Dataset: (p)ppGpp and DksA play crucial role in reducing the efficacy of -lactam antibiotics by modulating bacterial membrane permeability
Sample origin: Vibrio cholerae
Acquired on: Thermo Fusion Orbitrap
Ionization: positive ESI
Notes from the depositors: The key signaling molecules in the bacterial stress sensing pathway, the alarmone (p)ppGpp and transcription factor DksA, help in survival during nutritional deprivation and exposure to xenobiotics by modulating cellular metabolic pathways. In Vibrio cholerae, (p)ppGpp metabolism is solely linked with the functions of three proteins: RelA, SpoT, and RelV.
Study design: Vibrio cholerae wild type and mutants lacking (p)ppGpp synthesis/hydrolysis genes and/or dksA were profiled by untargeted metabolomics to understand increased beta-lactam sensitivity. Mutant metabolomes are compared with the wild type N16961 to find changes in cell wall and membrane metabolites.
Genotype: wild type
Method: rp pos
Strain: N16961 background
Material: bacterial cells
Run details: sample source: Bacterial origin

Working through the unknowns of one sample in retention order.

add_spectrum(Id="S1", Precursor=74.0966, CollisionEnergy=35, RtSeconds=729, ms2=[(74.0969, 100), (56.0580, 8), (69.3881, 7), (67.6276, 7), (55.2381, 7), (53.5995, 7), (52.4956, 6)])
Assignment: Best ion formula, uncertain: C4H12N+. This scan alone may not settle the call.

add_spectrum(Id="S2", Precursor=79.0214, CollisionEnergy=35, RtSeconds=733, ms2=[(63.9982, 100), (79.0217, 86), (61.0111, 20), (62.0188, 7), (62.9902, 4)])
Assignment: Best structure, with high confidence: Dimethyl sulfoxide, C[S+](C)[O-] (C2H6OS, [M+H]+). Estimated probability 0.90.
Fragment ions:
79.0217 C2H7OS+ (precursor)
62.9902 CH3OS+
61.0111 C2H5S+
Chance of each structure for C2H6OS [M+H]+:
Dimethyl sulfoxide, C[S+](C)[O-] (0.90)
other (0.10)

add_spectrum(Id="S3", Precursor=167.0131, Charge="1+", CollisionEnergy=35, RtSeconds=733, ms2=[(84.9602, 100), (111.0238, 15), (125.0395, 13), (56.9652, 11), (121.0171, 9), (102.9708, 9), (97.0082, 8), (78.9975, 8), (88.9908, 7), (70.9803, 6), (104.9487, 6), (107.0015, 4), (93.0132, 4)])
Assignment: Probably not a sample metabolite as such: calcium adduct ion, CaC5H7N2O2+. Estimated probability 0.70. The spectrum may be mixed.

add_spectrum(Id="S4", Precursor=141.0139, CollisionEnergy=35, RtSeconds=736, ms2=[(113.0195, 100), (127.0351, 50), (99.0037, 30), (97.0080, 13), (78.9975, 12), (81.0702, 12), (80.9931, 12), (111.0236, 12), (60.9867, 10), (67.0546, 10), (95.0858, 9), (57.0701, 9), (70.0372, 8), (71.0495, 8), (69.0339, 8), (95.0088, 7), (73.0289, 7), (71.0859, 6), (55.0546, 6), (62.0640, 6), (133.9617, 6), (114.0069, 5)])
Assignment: Neutral losses: CO to 113.0195, C2H2O to 99.0037. The spectrum may be mixed.

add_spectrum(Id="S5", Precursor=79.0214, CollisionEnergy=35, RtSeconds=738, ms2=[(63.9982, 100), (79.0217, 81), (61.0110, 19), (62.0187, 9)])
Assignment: Best structure, with high confidence: Dimethyl sulfoxide, C[S+](C)[O-] (C2H6OS, [M+H]+). Estimated probability 0.90.
Fragment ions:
79.0217 C2H7OS+ (precursor)
61.0110 C2H5S+
Chance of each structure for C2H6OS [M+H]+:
Dimethyl sulfoxide, C[S+](C)[O-] (0.90)
other (0.10)

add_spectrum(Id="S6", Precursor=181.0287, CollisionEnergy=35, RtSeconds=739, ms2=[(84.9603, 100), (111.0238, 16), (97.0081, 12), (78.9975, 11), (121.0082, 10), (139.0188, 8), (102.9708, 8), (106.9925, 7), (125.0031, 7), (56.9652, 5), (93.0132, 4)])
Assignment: Probably not a sample metabolite as such: calcium adduct ion, CaC6H9N2O2+. Estimated probability 0.78.

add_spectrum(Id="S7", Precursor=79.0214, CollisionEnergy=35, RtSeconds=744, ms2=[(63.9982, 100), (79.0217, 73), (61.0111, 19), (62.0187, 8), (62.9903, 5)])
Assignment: Best structure, with high confidence: Dimethyl sulfoxide, C[S+](C)[O-] (C2H6OS, [M+H]+). Estimated probability 0.90.
Fragment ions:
79.0217 C2H7OS+ (precursor)
62.9903 CH3OS+
61.0111 C2H5S+
Chance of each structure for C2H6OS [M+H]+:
Dimethyl sulfoxide, C[S+](C)[O-] (0.90)
other (0.10)

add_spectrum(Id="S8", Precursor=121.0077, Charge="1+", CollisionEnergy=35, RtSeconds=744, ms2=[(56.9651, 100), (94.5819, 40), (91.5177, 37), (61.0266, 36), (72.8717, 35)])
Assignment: Probably not a sample metabolite as such: calcium adduct ion, CaC4H5N2+. This scan alone may not settle the call. Estimated probability 0.90. The spectrum may be mixed.
